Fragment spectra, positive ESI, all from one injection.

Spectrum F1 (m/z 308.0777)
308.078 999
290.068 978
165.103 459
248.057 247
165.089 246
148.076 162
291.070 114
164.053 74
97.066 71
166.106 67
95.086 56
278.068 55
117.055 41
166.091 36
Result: Neutral losses: H2O to 290.068, C2H4O2 to 248.057. Low-mass fragments fit 97.066 C6H9O+, 95.086 C7H11+. Retention 7.6 min.

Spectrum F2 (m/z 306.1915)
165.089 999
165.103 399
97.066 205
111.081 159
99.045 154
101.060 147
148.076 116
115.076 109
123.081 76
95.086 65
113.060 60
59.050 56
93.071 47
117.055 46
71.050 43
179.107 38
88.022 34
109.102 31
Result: Tentative composition C14H28NO6+. A better scan would help confirm this. Much of the strong signal is not assigned to this ion. Retention 7.6 min.

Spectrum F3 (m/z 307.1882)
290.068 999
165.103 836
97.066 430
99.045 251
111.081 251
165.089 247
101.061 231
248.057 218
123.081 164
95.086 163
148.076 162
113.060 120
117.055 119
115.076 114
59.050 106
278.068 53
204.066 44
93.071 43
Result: Tentative composition C16H28NaO4+. The call may need more than this one scan. Much of the strong signal is not assigned to this ion. Retention 7.6 min.

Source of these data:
Source given for the study: environmental samples
Run details: method: hydroxyl derivatization
Title: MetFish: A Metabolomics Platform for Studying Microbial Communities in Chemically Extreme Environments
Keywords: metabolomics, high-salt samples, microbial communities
